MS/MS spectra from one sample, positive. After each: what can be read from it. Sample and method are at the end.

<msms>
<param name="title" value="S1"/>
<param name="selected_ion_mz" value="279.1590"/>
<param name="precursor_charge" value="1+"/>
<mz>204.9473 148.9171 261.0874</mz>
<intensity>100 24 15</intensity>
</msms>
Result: Tentative composition C16H23O4+. A better scan would help confirm this. Some main peaks are unassigned, so the spectrum may be mixed. Eluted at 66 s.

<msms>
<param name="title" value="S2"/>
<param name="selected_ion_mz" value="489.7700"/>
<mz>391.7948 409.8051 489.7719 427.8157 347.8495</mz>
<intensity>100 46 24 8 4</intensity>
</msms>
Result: Reads as inorganic or metal-containing ion. Eluted at 31 s.

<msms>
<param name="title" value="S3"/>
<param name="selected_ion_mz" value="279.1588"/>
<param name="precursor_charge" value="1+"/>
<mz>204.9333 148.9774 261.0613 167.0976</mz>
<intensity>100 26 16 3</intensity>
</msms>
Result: Tentative composition C16H23O4+. A better scan would help confirm this. Some main peaks are unassigned, so the spectrum may be mixed. Eluted at 54 s.

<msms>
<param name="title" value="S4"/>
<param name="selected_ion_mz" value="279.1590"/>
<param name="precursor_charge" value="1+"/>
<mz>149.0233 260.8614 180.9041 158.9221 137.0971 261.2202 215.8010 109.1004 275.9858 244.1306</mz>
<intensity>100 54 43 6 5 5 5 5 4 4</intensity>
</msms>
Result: Likely formula C16H22O4 ([M+H]+, ion C16H23O4+). Class: Benzene and substituted derivatives. A better scan would help confirm this. Eluted at 29 s.
Fragment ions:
- 109.1004 C8H13+
- 149.0233 C8H5O3+
Candidates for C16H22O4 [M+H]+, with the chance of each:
- Dibutyl phthalate, CCCCOC(=O)c1ccccc1C(=O)OCCCC, p=29%
- Diisobutyl phthalate, CC(C)COC(=O)c1ccccc1C(=O)OCC(C)C, p=9%
- MEHP, CCCCC(CC)COC(=O)c1ccccc1C(=O)O, p=6%
- Octyl hydrogen phthalate, CCCCCCCCOC(=O)c1ccccc1C(=O)O, p=4%
- other, p=52%

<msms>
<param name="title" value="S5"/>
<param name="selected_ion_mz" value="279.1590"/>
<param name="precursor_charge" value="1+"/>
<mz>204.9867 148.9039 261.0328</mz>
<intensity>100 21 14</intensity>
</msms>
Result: Ion formula C16H23O4+; adduct and structure open. A better scan would help confirm this. Some main peaks are unassigned, so the spectrum may be mixed. Eluted at 78 s.

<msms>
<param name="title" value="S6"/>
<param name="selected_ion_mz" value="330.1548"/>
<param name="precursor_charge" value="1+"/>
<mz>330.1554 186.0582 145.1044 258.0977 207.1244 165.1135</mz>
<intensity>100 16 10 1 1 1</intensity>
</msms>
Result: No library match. Tentative formulas, best first: C16H28NO2S2+, score 0.77. If right, neutral C16H27NO2S2, [M+H]+. Under C16H28NO2S2+: assigned ions: 258.0977 C12H20NOS2+, 207.1244 C10H23S2+, 186.0582 C8H12NO2S+, 145.1044 C8H17S+. Eluted at 32 s.

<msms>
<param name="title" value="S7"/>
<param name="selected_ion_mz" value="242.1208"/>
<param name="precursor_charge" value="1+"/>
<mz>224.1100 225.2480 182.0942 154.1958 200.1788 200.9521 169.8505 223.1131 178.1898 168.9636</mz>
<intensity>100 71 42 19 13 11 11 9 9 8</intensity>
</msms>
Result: Tentative composition C12H20NO2S+. Some main peaks are unassigned, so the spectrum may be mixed. Eluted at 49 s.

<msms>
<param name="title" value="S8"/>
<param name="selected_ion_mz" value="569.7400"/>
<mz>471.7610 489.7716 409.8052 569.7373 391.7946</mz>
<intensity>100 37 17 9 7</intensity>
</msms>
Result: Reads as inorganic or metal-containing ion. Eluted at 50 s.

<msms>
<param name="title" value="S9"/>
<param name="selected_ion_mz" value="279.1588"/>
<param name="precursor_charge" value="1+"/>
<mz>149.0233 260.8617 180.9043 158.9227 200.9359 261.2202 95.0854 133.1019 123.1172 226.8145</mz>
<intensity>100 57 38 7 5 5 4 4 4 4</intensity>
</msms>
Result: Likely formula C16H22O4 ([M+H]+, ion C16H23O4+). Class: Benzene and substituted derivatives. Eluted at 52 s.
Fragment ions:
- 95.0854 C7H11+
- 123.1172 C9H15+
- 133.1019 C10H13+
- 149.0233 C8H5O3+
Candidates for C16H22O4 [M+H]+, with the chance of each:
- Dibutyl phthalate, CCCCOC(=O)c1ccccc1C(=O)OCCCC, p=30%
- MEHP, CCCCC(CC)COC(=O)c1ccccc1C(=O)O, p=11%
- Diisobutyl phthalate, CC(C)COC(=O)c1ccccc1C(=O)OCC(C)C, p=10%
- Octyl hydrogen phthalate, CCCCCCCCOC(=O)c1ccccc1C(=O)O, p=6%
- other, p=43%

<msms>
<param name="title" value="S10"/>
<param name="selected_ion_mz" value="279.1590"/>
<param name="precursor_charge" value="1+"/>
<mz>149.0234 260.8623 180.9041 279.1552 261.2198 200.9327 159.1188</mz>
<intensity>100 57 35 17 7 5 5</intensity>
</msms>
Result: Likely formula C16H22O4 ([M+H]+, ion C16H23O4+). Class: Benzene and substituted derivatives. Eluted at 64 s.
Fragment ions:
- 149.0234 C8H5O3+
Candidates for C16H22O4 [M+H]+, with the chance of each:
- Dibutyl phthalate, CCCCOC(=O)c1ccccc1C(=O)OCCCC, p=30%
- MEHP, CCCCC(CC)COC(=O)c1ccccc1C(=O)O, p=11%
- Diisobutyl phthalate, CC(C)COC(=O)c1ccccc1C(=O)OCC(C)C, p=10%
- Octyl hydrogen phthalate, CCCCCCCCOC(=O)c1ccccc1C(=O)O, p=6%
- other, p=43%

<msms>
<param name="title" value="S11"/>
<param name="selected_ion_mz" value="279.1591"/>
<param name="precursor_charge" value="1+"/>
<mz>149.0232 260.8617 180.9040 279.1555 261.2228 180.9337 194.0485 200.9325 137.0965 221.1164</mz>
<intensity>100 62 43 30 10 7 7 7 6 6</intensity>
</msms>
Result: Likely formula C16H22O4 ([M+H]+, ion C16H23O4+). Eluted at 41 s.

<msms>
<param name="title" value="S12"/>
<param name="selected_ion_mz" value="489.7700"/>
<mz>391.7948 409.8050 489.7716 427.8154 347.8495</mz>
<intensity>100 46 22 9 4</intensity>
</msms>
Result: Reads as inorganic or metal-containing ion. Eluted at 78 s.

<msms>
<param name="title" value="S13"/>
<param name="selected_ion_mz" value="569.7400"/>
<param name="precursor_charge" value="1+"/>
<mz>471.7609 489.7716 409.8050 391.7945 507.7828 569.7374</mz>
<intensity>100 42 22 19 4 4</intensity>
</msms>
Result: Reads as inorganic or metal-containing ion. Eluted at 61 s.

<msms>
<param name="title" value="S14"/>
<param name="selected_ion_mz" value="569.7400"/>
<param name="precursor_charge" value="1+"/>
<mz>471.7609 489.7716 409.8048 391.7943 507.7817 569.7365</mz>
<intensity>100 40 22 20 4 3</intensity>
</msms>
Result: Reads as inorganic or metal-containing ion. Eluted at 85 s.

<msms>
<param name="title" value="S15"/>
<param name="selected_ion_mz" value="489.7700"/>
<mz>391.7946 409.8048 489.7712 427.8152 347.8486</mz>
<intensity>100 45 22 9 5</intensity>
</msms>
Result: Reads as inorganic or metal-containing ion. Eluted at 56 s.

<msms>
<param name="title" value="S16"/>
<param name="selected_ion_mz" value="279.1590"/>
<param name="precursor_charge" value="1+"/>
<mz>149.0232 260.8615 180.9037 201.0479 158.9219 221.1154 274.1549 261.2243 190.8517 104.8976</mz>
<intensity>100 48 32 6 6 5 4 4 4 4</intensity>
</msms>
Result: Likely formula C16H22O4 ([M+H]+, ion C16H23O4+). Class: Benzene and substituted derivatives. A better scan would help confirm this. Eluted at 76 s.
Fragment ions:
- 149.0232 C8H5O3+
Candidates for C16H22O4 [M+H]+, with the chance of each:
- Dibutyl phthalate, CCCCOC(=O)c1ccccc1C(=O)OCCCC, p=29%
- Diisobutyl phthalate, CC(C)COC(=O)c1ccccc1C(=O)OCC(C)C, p=9%
- MEHP, CCCCC(CC)COC(=O)c1ccccc1C(=O)O, p=6%
- Octyl hydrogen phthalate, CCCCCCCCOC(=O)c1ccccc1C(=O)O, p=4%
- other, p=52%

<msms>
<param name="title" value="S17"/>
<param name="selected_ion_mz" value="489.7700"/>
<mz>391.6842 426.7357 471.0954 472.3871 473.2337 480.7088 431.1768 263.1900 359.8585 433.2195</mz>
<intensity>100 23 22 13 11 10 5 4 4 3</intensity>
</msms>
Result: Reads as inorganic or metal-containing ion. A better scan would help confirm this. Eluted at 57 s.

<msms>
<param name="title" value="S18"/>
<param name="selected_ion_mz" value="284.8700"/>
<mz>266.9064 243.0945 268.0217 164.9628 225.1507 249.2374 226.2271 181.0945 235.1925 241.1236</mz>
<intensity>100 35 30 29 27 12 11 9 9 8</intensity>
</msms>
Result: Reads as inorganic or metal-containing ion. A better scan would help confirm this. Eluted at 58 s.

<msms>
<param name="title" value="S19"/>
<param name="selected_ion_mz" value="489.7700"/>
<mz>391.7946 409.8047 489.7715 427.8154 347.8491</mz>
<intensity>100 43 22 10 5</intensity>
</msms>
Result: Reads as inorganic or metal-containing ion. Eluted at 66 s.

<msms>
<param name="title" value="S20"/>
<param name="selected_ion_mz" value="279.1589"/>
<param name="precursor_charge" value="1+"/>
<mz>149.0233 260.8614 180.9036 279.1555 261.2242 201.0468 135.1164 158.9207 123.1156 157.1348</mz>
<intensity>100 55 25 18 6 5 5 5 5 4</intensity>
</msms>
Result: Likely formula C16H22O4 ([M+H]+, ion C16H23O4+). Class: Benzene and substituted derivatives. Eluted at 88 s.
Fragment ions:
- 135.1164 C10H15+
- 149.0233 C8H5O3+
Candidates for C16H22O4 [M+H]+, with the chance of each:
- Dibutyl phthalate, CCCCOC(=O)c1ccccc1C(=O)OCCCC, p=30%
- MEHP, CCCCC(CC)COC(=O)c1ccccc1C(=O)O, p=11%
- Diisobutyl phthalate, CC(C)COC(=O)c1ccccc1C(=O)OCC(C)C, p=10%
- Octyl hydrogen phthalate, CCCCCCCCOC(=O)c1ccccc1C(=O)O, p=6%
- other, p=43%

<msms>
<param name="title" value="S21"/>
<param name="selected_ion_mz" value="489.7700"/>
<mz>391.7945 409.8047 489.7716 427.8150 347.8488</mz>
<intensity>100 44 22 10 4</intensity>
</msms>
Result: Reads as inorganic or metal-containing ion. Eluted at 90 s.

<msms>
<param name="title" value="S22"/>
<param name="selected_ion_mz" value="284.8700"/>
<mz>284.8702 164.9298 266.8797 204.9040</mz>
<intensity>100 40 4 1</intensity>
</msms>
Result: Reads as inorganic or metal-containing ion. Eluted at 57 s.

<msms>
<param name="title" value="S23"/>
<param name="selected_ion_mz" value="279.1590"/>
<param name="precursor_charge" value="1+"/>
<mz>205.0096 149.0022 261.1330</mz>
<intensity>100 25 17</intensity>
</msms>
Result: Tentative composition C16H23O4+. A better scan would help confirm this. Some main peaks are unassigned, so the spectrum may be mixed. Eluted at 31 s.

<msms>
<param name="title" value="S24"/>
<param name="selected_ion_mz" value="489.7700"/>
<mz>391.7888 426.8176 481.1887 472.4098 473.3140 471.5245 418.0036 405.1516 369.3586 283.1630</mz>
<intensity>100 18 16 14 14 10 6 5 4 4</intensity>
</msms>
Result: Reads as inorganic or metal-containing ion. A better scan would help confirm this. Eluted at 67 s.

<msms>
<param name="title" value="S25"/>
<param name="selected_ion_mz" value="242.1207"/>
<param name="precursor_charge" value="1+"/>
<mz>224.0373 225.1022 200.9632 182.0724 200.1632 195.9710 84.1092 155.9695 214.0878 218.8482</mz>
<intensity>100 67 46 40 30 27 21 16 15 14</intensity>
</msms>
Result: Tentative composition C12H20NO2S+. A better scan would help confirm this. Some main peaks are unassigned, so the spectrum may be mixed. Eluted at 73 s.

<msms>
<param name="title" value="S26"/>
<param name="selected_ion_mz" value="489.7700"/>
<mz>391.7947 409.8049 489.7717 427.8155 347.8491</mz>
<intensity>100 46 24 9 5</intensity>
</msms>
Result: Reads as inorganic or metal-containing ion. Eluted at 42 s.

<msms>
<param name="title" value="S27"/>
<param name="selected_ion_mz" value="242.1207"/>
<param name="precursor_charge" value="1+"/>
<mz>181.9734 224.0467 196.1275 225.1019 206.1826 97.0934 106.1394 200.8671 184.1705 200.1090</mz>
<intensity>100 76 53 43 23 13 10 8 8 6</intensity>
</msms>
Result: Tentative composition C12H20NO2S+. A better scan would help confirm this. Some main peaks are unassigned, so the spectrum may be mixed. Eluted at 38 s.

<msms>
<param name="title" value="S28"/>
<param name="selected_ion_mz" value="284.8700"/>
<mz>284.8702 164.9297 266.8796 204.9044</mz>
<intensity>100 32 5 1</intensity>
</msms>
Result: Reads as inorganic or metal-containing ion. Eluted at 69 s.

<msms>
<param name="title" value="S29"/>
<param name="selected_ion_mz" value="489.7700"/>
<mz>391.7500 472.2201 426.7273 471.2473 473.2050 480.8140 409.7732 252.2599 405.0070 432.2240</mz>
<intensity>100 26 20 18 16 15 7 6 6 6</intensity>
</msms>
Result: Reads as inorganic or metal-containing ion. A better scan would help confirm this. Eluted at 91 s.

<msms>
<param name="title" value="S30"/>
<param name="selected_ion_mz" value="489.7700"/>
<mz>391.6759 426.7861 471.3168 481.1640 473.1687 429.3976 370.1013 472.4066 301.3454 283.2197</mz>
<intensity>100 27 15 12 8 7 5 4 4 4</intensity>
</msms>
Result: Reads as inorganic or metal-containing ion. A better scan would help confirm this. Eluted at 44 s.

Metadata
Organism or sample type: Homo sapiens
Acquired on: LTQ Velos ETD
Sample: material: blood plasma; method: LC-MS/MS lipidomics, positive mode; clinical group: undiagnosed disease network participant (proband or relative)
Dataset: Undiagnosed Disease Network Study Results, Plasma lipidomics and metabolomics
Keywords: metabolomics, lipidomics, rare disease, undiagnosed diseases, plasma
